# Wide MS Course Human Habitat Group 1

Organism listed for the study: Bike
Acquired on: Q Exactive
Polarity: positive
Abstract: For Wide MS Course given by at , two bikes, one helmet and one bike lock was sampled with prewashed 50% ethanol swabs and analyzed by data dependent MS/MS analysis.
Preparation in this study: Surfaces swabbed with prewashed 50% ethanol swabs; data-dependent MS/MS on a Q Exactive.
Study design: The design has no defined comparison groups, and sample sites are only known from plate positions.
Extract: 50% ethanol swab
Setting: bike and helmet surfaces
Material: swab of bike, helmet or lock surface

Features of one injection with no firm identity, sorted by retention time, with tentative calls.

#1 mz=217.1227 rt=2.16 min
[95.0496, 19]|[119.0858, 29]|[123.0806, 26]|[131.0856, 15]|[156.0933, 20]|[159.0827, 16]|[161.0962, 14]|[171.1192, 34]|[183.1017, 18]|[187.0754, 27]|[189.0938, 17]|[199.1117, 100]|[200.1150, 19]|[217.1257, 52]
Precursor loses H2O to 199.1117. By mass alone: 131.0856 C10H11+, 119.0858 C9H11+, 95.0496 C6H7O+.

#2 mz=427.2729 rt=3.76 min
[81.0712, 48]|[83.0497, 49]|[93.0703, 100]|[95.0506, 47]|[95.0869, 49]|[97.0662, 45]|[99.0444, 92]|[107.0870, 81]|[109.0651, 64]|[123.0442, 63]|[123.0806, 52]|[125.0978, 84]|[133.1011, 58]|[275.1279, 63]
By mass alone: 133.1011 C10H13+, 123.0442 C7H7O2+, 109.0651 C7H9O+, 99.0444 C5H7O2+, 93.0703 C7H9+, 83.0497 C5H7O+.

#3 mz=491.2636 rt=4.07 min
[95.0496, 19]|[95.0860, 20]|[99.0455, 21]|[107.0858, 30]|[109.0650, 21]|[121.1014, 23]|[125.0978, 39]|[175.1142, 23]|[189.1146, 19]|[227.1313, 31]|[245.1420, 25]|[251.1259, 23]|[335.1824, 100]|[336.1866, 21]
By mass alone: 109.0650 C7H9O+, 107.0858 C8H11+, 95.0860 C7H11+, 95.0496 C6H7O+.

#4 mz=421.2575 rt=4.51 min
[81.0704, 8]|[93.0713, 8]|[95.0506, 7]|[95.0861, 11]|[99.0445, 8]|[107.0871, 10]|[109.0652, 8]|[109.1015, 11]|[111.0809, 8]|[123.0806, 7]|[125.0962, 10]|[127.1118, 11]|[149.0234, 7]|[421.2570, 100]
Composition C24H37O6+; not identified further.

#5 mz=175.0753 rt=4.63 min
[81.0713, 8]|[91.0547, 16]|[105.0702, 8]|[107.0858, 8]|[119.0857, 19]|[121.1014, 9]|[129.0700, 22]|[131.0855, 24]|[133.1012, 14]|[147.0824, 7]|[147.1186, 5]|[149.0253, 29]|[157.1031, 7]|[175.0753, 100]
Composition C11H11O2+; not identified further.

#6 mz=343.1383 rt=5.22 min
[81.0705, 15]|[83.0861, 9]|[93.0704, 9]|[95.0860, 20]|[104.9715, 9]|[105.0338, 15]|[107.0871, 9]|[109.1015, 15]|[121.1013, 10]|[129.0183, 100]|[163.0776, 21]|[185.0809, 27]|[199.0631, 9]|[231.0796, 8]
Tentative composition C16H23O8+. Confidence 0.90.
Peak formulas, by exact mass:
  m/z 185.0809 C9H13O4+ (loss of C7H10O4)
  m/z 129.0183 C5H5O4+
  m/z 109.1015 C8H13+
  m/z 105.0338 C7H5O+
  m/z 95.0860 C7H11+
  m/z 93.0704 C7H9+
  m/z 83.0861 C6H11+
  m/z 81.0705 C6H9+

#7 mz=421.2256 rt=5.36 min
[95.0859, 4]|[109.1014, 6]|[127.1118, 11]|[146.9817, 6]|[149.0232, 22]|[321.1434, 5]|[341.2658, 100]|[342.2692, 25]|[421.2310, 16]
Tentatively 2-[2-(2-dodecoxyethoxy)ethoxy]ethyl hydrogen sulfate, CCCCCCCCCCCCOCCOCCOCCOS(=O)(=O)O or a related isomer (C18H38O7S, [M+Na]+). Confidence 0.69.
Peak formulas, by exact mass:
  m/z 341.2658 C18H38NaO4+ (loss of SO3)
  m/z 127.1118 C8H15O+
  m/z 109.1014 C8H13+
  m/z 95.0859 C7H11+
Structure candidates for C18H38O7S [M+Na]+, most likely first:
  2-[2-(2-dodecoxyethoxy)ethoxy]ethyl hydrogen sulfate, CCCCCCCCCCCCOCCOCCOCCOS(=O)(=O)O, p=69%
  none of these, p=31%

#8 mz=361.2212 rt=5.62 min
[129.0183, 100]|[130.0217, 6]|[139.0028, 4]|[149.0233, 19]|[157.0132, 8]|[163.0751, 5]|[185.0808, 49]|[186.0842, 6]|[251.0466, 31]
[M+H]+ of C18H32O7, probably Tributyl citrate, CCCCOC(=O)CC(O)(CC(=O)OCCCC)C(=O)OCCCC. Likely class: Carboxylic acids and derivatives. Confidence 0.77.
Peak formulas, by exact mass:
  m/z 185.0808 C9H13O4+ (loss of C9H20O3)
  m/z 163.0751 C10H11O2+ (loss of C8H22O5)
  m/z 157.0132 C6H5O5+
  m/z 149.0233 C8H5O3+
  m/z 129.0183 C5H5O4+
Structure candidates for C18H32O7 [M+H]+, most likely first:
  Tributyl citrate, CCCCOC(=O)CC(O)(CC(=O)OCCCC)C(=O)OCCCC, p=77%
  tris(2-methylpropyl) 2-hydroxypropane-1,2,3-tricarboxylate, CC(C)COC(=O)CC(O)(CC(=O)OCC(C)C)C(=O)OCC(C)C, p=5%
  none of these, p=18%

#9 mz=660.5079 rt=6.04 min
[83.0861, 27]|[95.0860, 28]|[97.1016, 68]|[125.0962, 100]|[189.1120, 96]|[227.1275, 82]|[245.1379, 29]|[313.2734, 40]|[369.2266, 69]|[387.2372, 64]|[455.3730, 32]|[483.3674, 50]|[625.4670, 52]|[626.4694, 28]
By mass alone: 97.1016 C7H13+, 95.0860 C7H11+, 83.0861 C6H11+.

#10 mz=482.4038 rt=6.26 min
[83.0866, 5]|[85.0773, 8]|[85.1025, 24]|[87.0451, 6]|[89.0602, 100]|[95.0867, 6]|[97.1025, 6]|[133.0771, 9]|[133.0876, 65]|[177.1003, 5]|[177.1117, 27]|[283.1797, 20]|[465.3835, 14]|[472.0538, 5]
Ion C25H56NO7+, likely [M+NH4]+ of C25H52O7; structure open. Likely class: Organooxygen compounds. A better scan would help confirm this. Confidence 0.86.
Structure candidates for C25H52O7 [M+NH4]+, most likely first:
  CCCCCCCCCCCCCOCCOCCOCCOCCOCCOCCO, p=30%
  CC(C)CCCCCCCCCCOCCOCCOCCOCCOCCOCCO, p=10%
  none of these, p=60%

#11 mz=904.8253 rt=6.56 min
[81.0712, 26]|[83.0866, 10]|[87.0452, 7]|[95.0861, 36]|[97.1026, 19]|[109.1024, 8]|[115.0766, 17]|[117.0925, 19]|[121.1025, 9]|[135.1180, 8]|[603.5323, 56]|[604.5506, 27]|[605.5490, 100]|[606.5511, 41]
Tentative composition C57H108NO6+. The selected precursor is its M+2 isotope peak. Confidence 0.86.

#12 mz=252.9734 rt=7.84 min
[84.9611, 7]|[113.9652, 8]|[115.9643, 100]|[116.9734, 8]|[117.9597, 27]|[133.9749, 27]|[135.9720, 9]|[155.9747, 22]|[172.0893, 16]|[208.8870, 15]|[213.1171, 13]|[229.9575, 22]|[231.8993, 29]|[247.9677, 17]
Likely inorganic or metal-containing ion. Confidence 0.80.

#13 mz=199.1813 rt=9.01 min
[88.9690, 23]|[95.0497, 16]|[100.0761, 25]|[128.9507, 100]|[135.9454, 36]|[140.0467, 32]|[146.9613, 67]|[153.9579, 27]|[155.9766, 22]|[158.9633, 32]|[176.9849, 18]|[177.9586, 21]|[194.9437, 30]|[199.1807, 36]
Tentative composition C11H23N2O+. The call may need more than this one scan. Some main peaks are unassigned, so the spectrum may be mixed.
